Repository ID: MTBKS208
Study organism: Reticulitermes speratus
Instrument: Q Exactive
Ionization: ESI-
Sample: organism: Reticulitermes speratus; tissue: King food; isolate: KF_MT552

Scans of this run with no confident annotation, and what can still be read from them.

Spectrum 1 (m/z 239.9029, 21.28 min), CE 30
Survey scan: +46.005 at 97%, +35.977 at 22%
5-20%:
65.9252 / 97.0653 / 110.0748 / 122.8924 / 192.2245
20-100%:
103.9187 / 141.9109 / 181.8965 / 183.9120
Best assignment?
Likely inorganic or metal-containing ion. Confidence 0.80.

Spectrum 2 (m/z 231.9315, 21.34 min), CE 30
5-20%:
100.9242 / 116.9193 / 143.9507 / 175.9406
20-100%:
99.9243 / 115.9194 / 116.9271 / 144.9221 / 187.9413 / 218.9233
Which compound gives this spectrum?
Likely inorganic or metal-containing ion. Confidence 0.80.

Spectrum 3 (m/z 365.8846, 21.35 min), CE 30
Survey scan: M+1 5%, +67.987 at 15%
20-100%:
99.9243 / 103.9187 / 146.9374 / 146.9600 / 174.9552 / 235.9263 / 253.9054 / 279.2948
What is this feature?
Likely inorganic or metal-containing ion. Confidence 0.80.

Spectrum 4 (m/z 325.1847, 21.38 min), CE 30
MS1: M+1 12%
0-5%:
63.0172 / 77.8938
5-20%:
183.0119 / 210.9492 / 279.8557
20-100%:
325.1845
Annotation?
Best ion formula, uncertain: C18H29O3S-. The call may need more than this one scan.

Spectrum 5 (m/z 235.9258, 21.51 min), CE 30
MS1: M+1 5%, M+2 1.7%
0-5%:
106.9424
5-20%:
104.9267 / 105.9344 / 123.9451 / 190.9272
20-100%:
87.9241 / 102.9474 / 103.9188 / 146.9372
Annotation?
Likely inorganic or metal-containing ion. Confidence 0.80.

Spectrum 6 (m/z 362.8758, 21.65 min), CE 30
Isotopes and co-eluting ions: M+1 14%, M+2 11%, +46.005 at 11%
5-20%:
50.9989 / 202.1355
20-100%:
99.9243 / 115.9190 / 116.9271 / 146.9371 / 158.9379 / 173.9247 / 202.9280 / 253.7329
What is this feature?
Likely inorganic or metal-containing ion. Confidence 0.80.

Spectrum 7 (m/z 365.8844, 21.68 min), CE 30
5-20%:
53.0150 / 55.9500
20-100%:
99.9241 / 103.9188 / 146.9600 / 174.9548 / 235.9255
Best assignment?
Likely inorganic or metal-containing ion. Confidence 0.80.

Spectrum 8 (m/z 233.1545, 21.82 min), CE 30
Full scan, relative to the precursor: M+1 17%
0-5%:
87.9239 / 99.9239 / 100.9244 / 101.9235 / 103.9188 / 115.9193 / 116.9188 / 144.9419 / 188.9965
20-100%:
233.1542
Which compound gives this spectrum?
Likely inorganic or metal-containing ion. Confidence 0.80.

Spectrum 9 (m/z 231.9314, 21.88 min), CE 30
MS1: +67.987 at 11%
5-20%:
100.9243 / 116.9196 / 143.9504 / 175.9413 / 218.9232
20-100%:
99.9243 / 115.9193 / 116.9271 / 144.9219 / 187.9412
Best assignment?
Likely inorganic or metal-containing ion. Confidence 0.80.

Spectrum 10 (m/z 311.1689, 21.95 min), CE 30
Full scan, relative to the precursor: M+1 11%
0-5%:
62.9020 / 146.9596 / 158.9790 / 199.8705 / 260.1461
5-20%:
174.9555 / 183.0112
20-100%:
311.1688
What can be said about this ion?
Best ion formula, uncertain: C17H27O3S-. The call may need more than this one scan.

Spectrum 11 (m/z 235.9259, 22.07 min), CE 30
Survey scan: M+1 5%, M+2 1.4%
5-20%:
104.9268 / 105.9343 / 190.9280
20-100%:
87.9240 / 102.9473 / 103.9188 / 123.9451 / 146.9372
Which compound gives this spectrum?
Likely inorganic or metal-containing ion. Confidence 0.80.

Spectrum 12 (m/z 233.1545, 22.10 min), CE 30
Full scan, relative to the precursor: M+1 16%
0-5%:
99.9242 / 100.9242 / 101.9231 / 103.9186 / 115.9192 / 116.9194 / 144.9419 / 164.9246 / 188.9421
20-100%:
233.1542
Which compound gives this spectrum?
Likely inorganic or metal-containing ion. Confidence 0.80.

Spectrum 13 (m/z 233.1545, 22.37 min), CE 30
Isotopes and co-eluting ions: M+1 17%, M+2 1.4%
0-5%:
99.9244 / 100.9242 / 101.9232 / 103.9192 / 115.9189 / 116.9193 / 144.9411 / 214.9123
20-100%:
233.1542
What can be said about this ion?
Likely inorganic or metal-containing ion. Confidence 0.80.

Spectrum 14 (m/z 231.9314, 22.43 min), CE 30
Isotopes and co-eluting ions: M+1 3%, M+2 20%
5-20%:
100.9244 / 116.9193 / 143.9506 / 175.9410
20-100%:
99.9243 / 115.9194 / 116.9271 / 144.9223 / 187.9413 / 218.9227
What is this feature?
Likely inorganic or metal-containing ion. Confidence 0.80.

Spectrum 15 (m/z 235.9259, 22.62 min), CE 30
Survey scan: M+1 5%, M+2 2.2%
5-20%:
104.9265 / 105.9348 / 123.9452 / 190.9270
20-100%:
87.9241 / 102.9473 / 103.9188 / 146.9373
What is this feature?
Likely inorganic or metal-containing ion. Confidence 0.80.

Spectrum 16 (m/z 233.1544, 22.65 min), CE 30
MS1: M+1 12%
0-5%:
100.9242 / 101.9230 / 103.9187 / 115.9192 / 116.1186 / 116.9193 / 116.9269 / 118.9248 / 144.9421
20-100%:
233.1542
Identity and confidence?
Likely inorganic or metal-containing ion. Confidence 0.80.

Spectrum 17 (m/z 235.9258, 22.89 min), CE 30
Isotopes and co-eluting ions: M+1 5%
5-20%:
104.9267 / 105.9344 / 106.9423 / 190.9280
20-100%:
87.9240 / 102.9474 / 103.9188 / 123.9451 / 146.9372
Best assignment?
Likely inorganic or metal-containing ion. Confidence 0.80.

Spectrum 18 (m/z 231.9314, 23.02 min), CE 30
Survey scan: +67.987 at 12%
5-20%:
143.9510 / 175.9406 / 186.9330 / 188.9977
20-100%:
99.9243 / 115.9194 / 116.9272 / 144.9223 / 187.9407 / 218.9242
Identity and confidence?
Likely inorganic or metal-containing ion. Confidence 0.80.

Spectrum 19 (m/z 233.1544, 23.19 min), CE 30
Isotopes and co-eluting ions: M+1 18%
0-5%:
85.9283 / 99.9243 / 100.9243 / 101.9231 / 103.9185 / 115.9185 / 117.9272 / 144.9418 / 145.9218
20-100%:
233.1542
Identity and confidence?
Likely inorganic or metal-containing ion. Confidence 0.80.

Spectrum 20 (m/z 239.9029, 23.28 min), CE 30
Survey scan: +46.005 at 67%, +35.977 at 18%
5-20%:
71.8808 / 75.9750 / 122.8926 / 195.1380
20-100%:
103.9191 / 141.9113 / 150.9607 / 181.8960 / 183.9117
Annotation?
Likely inorganic or metal-containing ion. Confidence 0.80.

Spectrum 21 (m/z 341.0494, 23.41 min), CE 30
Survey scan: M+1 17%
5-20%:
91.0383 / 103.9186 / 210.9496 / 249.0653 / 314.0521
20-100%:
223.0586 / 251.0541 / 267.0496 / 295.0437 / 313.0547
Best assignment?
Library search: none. Ranked ion formulas (unconfirmed): C7H18O13P- (score 0.47, explains 47%); C18H13O5S- (score 0.15, explains 47%). Losses from the precursor: CO to 313.0547, CH2O2 to 295.0437, C2H2O3 to 267.0496.

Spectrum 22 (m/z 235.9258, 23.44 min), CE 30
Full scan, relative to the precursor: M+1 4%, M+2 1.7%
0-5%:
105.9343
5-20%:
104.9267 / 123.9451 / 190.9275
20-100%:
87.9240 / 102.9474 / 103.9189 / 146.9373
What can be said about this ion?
Likely inorganic or metal-containing ion. Confidence 0.80.

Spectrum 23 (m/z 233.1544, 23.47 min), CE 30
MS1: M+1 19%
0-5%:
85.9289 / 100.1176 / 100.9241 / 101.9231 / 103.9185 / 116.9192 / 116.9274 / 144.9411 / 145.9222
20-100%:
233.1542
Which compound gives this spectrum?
Likely inorganic or metal-containing ion. This scan alone may not settle the call. Confidence 0.78.

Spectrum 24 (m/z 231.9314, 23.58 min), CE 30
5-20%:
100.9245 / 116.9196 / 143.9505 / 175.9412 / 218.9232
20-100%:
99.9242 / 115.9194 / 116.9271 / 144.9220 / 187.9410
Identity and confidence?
Likely inorganic or metal-containing ion. Confidence 0.80.

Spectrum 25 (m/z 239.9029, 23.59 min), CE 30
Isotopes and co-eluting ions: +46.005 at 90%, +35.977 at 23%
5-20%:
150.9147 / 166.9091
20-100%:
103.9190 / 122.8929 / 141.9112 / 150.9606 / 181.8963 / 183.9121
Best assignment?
Likely inorganic or metal-containing ion. Confidence 0.80.

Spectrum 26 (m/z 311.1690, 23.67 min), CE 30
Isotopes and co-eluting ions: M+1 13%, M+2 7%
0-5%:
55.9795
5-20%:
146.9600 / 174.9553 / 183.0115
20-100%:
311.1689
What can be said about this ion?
Best ion formula, uncertain: C17H27O3S-. The call may need more than this one scan.

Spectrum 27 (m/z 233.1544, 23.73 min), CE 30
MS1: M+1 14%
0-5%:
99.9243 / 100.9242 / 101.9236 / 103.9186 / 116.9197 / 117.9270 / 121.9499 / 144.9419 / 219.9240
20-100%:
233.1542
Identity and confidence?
Likely inorganic or metal-containing ion. Confidence 0.80.

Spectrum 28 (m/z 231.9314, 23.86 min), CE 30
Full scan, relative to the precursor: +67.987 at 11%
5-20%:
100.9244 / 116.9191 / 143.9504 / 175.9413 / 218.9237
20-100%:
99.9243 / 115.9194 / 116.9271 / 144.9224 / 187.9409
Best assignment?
Likely inorganic or metal-containing ion. Confidence 0.80.

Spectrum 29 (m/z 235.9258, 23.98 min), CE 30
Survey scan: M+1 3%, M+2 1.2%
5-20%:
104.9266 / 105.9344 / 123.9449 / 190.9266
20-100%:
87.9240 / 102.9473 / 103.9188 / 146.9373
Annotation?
Likely inorganic or metal-containing ion. Confidence 0.80.

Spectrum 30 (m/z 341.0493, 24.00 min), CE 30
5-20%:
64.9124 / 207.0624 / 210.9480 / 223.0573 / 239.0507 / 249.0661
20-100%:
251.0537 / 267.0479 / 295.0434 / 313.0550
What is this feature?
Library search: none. No confident formula. Losses from the precursor: CO to 313.0550, CH2O2 to 295.0434. The spectrum may be mixed.
